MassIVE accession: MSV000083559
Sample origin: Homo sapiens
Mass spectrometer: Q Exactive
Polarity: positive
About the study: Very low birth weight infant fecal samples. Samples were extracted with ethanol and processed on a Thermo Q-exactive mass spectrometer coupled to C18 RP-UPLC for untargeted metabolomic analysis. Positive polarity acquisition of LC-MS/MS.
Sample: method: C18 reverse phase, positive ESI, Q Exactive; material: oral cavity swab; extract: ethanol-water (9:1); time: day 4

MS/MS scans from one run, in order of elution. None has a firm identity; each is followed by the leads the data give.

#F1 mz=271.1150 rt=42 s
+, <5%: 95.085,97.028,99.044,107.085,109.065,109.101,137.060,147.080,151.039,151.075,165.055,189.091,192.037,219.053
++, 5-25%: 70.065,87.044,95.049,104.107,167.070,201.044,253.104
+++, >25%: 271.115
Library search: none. No formula scored well. Neutral losses: H2O to 253.104. Fragments with one fitting formula: 109.101 C8H13+, 107.085 C8H11+, 104.107 C5H14NO+, 95.085 C7H11+, 87.044 C4H7O2+, 70.065 C4H8N+.

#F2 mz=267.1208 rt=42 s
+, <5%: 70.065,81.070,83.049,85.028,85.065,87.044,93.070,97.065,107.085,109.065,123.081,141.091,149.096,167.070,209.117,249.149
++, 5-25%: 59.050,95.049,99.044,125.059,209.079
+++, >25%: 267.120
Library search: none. No formula scored well. Fragments with one fitting formula: 107.085 C8H11+, 93.070 C7H9+, 87.044 C4H7O2+, 85.028 C4H5O2+, 81.070 C6H9+, 70.065 C4H8N+, 59.050 C3H7O+.

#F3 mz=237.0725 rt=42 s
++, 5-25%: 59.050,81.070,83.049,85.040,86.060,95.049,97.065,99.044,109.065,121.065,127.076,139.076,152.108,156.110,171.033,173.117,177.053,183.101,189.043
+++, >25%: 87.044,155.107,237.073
C10H14NaO5+; most likely C10H14O5 as [M+Na]+. No structure assigned.

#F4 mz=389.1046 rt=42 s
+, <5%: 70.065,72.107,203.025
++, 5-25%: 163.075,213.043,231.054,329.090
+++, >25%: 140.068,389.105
Composition C14H22NaO11+; not identified further. This ion alone may not settle the call.

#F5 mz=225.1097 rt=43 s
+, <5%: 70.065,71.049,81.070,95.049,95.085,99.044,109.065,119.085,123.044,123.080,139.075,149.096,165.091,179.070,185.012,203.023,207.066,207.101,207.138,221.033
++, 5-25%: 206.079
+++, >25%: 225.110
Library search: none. No formula scored well. Fragments with one fitting formula: 95.085 C7H11+, 81.070 C6H9+, 71.049 C4H7O+, 70.065 C4H8N+.

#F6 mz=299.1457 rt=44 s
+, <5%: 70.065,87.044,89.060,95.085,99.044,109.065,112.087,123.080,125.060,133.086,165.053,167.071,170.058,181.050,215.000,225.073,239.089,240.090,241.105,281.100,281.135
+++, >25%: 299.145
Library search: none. No formula scored well. Neutral losses: H2O to 281.135. Fragments with one fitting formula: 133.086 C6H13O3+, 112.087 C5H10N3+, 95.085 C7H11+, 89.060 C4H9O2+, 87.044 C4H7O2+, 70.065 C4H8N+.

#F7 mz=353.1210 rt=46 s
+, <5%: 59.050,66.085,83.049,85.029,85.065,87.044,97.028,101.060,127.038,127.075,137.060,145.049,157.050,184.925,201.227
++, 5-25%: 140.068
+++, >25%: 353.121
C15H22NaO8+; most likely C15H22O8 as [M+Na]+. No structure assigned. A better scan would help confirm this. Confidence 0.77.
Fragment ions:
59.050: C3H7O+
83.049: C5H7O+
85.029: C4H5O2+
85.065: C5H9O+
87.044: C4H7O2+
97.028: C5H5O2+
101.060: C5H9O2+
127.038: C6H7O3+
127.075: C7H11O2+
137.060: C8H9O2+
145.049: C6H9O4+
157.050: C7H9O4+ (loss of C8H13NaO4)
353.121: precursor

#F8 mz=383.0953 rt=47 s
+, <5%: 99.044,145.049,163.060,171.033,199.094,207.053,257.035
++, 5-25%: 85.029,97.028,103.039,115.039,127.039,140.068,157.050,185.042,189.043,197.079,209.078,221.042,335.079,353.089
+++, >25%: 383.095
C15H20NaO10+; most likely C15H20O10 as [M+Na]+. No structure assigned. Confidence 0.76.
Fragment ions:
85.029: C4H5O2+
97.028: C5H5O2+
99.044: C5H7O2+
103.039: C4H7O3+
115.039: C5H7O3+
127.039: C6H7O3+
145.049: C6H9O4+
157.050: C7H9O4+
163.060: C6H11O5+
185.042: C6H10NaO5+ (loss of C9H10O5)
197.079: C8H14NaO4+ (loss of C7H6O6)
199.094: C8H16NaO4+ (loss of C7H4O6)
209.078: C9H14NaO4+ (loss of C6H6O6)
221.042: C9H10NaO5+ (loss of C6H10O5)
383.095: precursor

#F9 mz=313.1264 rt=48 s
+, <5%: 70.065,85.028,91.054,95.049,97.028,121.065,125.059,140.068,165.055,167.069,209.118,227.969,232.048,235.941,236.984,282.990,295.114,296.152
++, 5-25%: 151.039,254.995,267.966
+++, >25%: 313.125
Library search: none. No formula scored well. Neutral losses: C6H10O4 to 167.069. Fragments with one fitting formula: 121.065 C8H9O+, 91.054 C7H7+, 85.028 C4H5O2+, 70.065 C4H8N+.

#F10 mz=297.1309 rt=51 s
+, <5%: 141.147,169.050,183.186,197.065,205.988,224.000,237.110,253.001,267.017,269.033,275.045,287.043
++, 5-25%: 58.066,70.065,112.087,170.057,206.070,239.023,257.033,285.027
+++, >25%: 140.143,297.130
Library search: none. No formula scored well. Fragments with one fitting formula: 70.065 C4H8N+, 58.066 C3H8N+.

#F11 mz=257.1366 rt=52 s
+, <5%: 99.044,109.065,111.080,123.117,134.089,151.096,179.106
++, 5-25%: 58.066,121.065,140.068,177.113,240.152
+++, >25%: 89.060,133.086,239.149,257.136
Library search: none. No formula scored well. Fragments with one fitting formula: 89.060 C4H9O2+, 58.066 C3H8N+.

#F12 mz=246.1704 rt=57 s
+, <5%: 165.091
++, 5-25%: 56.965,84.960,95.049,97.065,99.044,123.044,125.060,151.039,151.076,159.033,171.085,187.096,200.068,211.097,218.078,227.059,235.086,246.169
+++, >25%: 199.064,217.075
C12H24NO4+; most likely C12H24NO4 as [M]+. No structure assigned. Much of the strong signal is not assigned to this ion.

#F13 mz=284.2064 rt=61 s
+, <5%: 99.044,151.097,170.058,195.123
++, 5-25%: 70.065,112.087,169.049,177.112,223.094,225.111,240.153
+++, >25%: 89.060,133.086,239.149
Tentatively 3,6,9,12,15-Pentaoxaheptadecan-1-ol, CCOCCOCCOCCOCCOCCO (C12H26O6, [M+NH4]+). Likely class: Organooxygen compounds. Confidence 0.53.
Candidates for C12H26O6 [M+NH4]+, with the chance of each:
3,6,9,12,15-Pentaoxaheptadecan-1-ol, CCOCCOCCOCCOCCOCCO (0.53)
other (0.47)
Fragment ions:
89.060: C4H9O2+ (loss of C8H21NO4)
99.044: C5H7O2+ (loss of C7H23NO4)
133.086: C6H13O3+ (loss of C6H17NO3)
151.097: C6H15O4+ (loss of C6H15NO2)
195.123: C8H19O5+ (loss of C4H11NO)
239.149: C10H23O6+ (loss of C2H7N)

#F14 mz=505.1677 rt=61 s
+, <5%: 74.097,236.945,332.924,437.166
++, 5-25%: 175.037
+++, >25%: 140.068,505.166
Composition C23H30NaO11+; not identified further. This ion alone may not settle the call. Much of the strong signal is not assigned to this ion.

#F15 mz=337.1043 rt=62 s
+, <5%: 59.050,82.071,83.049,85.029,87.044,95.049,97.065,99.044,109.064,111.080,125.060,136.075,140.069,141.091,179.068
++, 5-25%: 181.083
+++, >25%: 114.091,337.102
Best ion formula, uncertain: C18H18NaO5+. A better scan would help confirm this.

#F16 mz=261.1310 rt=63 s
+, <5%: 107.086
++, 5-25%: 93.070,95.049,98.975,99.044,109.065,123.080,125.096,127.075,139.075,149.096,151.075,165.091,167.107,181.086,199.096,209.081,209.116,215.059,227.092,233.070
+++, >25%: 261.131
Best ion formula, uncertain: C10H22NaO6+. This ion alone may not settle the call.

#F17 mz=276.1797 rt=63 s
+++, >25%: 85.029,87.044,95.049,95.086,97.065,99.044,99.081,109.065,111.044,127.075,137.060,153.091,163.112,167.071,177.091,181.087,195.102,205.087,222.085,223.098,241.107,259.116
Composition C13H26NO5+; not identified further. This ion alone may not settle the call. Confidence 0.95.
Fragment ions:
85.029: C4H5O2+ (loss of C9H21NO3)
87.044: C4H7O2+ (loss of C9H19NO3)
95.049: C6H7O+ (loss of C7H19NO4)
95.086: C7H11+ (loss of C6H15NO5)
97.065: C6H9O+ (loss of C7H17NO4)
99.044: C5H7O2+ (loss of C8H19NO3)
99.081: C6H11O+ (loss of C7H15NO4)
109.065: C7H9O+ (loss of C6H17NO4)
111.044: C6H7O2+ (loss of C7H19NO3)
127.075: C7H11O2+ (loss of C6H15NO3)
137.060: C8H9O2+ (loss of C5H17NO3)
163.112: C11H15O+ (loss of C2H11NO4)
177.091: C11H13O2+ (loss of C2H13NO3)
195.102: C11H15O3+ (loss of C2H11NO2)

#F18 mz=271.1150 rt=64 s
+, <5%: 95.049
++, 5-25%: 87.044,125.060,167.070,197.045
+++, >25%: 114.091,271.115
Best ion formula, uncertain: C11H20NaO6+. A better scan would help confirm this. Much of the strong signal is not assigned to this ion.

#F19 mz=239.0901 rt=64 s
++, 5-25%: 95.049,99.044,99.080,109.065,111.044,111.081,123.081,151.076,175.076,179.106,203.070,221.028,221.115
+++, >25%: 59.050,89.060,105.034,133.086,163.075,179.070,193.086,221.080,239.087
Best ion formula, uncertain: C12H15O5+. A better scan would help confirm this. Confidence 0.77.
Fragment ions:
59.050: C3H7O+ (loss of C9H8O4)
89.060: C4H9O2+ (loss of C8H6O3)
95.049: C6H7O+ (loss of C6H8O4)
99.044: C5H7O2+ (loss of C7H8O3)
99.080: C6H11O+ (loss of C6H4O4)
105.034: C7H5O+ (loss of C5H10O4)
109.065: C7H9O+ (loss of C5H6O4)
111.044: C6H7O2+ (loss of C6H8O3)
111.081: C7H11O+ (loss of C5H4O4)
151.076: C9H11O2+ (loss of C3H4O3)
163.075: C10H11O2+ (loss of C2H4O3)
175.076: C11H11O2+ (loss of CH2O2 + H2O)
179.070: C10H11O3+ (loss of C2H4O2)
193.086: C11H13O3+ (loss of CH2O2)
203.070: C12H11O3+ (loss of 2 H2O)
221.080: C12H13O4+ (loss of H2O)

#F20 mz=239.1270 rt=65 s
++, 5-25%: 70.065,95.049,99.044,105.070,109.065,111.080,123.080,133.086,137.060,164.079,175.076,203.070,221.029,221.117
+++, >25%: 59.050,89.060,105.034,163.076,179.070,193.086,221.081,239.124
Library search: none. No formula scored well. Neutral losses: H2O to 221.117, C2H6O to 193.086. Fragments with one fitting formula: 105.070 C8H9+, 99.044 C5H7O2+, 89.060 C4H9O2+, 70.065 C4H8N+, 59.050 C3H7O+.

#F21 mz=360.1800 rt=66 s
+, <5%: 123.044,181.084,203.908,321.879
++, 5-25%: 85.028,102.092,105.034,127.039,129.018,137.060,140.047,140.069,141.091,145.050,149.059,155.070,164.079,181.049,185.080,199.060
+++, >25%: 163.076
C20H26NO5+; most likely C20H22O5 as [M+NH4]+. No structure assigned. Likely class: Benzene and substituted derivatives. Confidence 0.86.
Candidates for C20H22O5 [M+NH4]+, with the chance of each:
Di(propylene glycol) dibenzoate, CC(COCC(C)OC(=O)c1ccccc1)OC(=O)c1ccccc1 (0.30)
2-(2-benzoyloxypropoxy)propyl benzoate, CC(COC(=O)c1ccccc1)OCC(C)OC(=O)c1ccccc1 (0.14)
3-(3-benzoyloxypropoxy)propyl benzoate, O=C(OCCCOCCCOC(=O)c1ccccc1)c1ccccc1 (0.08)
2-(1-benzoyloxypropan-2-yloxy)propyl benzoate, CC(COC(=O)c1ccccc1)OC(C)COC(=O)c1ccccc1 (0.07)
other (0.41)
Fragment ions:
85.028: C4H5O2+
105.034: C7H5O+
123.044: C7H7O2+
127.039: C6H7O3+
129.018: C5H5O4+
137.060: C8H9O2+
141.091: C8H13O2+
145.050: C6H9O4+
149.059: C9H9O2+
155.070: C8H11O3+
163.076: C10H11O2+ (loss of C10H15NO3)
181.049: C9H9O4+ (loss of C11H17NO)
185.080: C9H13O4+ (loss of C11H13NO)
199.060: C9H11O5+ (loss of C11H15N)

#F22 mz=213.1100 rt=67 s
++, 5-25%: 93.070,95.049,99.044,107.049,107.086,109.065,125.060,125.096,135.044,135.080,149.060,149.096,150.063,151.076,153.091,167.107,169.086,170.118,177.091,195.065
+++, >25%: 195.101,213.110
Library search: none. No formula scored well.
